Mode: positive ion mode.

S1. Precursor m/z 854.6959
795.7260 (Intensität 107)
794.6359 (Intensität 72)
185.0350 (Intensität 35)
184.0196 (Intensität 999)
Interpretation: Tentative composition C50H97NO7P+. A better scan would help confirm this. Much of the strong signal is not assigned to this ion. Eluted at 24.0 min.

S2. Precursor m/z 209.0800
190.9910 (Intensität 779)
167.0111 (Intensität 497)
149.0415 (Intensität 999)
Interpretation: Likely siloxane background ion. Eluted at 24.0 min.

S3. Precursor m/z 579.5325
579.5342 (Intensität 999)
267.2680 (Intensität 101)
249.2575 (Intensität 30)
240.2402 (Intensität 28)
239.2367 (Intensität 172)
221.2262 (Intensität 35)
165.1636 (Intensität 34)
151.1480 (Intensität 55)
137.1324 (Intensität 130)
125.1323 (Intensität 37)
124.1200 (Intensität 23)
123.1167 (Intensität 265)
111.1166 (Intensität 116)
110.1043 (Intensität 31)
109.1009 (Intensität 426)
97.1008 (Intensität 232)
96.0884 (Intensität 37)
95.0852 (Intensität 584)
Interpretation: Tentative composition C37H71O4+. Eluted at 24.1 min.
Peak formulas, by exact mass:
- 95.0852: C7H11+
- 97.1008: C7H13+
- 109.1009: C8H13+
- 111.1166: C8H15+
- 123.1167: C9H15+
- 125.1323: C9H17+
- 137.1324: C10H17+
- 151.1480: C11H19+
- 165.1636: C12H21+
- 221.2262: C16H29+
- 239.2367: C16H31O+
- 249.2575: C18H33+
- 267.2680: C18H35O+
- 579.5342: C37H71O4+ (precursor)

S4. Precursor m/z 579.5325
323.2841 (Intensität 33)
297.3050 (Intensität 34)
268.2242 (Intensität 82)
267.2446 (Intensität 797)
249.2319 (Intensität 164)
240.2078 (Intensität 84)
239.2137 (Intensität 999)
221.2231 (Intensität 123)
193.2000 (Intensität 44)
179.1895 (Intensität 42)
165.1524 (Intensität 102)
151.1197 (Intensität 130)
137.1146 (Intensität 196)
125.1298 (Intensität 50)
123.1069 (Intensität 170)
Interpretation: Composition C37H71O4+; not identified further. A better scan would help confirm this. Eluted at 24.1 min.

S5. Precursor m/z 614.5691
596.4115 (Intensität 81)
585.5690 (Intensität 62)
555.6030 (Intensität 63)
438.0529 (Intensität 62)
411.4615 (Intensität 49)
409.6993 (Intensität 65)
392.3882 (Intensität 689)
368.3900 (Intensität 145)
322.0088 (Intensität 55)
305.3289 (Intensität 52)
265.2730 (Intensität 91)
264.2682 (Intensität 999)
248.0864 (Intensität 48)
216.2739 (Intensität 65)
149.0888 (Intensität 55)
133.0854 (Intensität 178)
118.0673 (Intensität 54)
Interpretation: Tentative composition C37H76NO5+. A better scan would help confirm this. Eluted at 24.2 min.
Peak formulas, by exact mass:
- 264.2682: C18H34N+

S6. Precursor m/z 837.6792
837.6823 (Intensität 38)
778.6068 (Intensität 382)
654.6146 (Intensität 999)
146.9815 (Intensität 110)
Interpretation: Probably SM 42:1;O2, C47H95N2O6P, as [M+Na]+. Eluted at 24.3 min.
Peak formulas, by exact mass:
- 146.9815: C2H5NaO4P+
- 778.6068: C44H86NNaO6P+ loss of C3H9N
- 837.6823: C47H95N2NaO6P+ (precursor)

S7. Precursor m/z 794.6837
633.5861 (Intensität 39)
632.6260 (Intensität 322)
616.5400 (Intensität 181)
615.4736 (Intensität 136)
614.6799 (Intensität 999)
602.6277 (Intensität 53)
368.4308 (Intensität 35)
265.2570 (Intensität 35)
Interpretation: Composition C48H92NO7+; not identified further. A better scan would help confirm this. Eluted at 24.3 min.

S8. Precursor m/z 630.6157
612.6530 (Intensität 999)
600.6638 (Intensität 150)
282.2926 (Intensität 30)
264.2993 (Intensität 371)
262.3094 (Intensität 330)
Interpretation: Composition C42H80NO2+; not identified further. A better scan would help confirm this. Much of the strong signal is not assigned to this ion. Eluted at 24.5 min.

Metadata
Source: Homo sapiens
Acquired on: LTQ Velos ETD
Study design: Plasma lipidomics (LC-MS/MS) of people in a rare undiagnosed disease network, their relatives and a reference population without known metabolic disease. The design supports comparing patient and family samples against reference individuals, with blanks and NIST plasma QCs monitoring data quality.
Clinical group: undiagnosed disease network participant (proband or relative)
Material: blood plasma
Method: LC-MS/MS lipidomics positive mode
Data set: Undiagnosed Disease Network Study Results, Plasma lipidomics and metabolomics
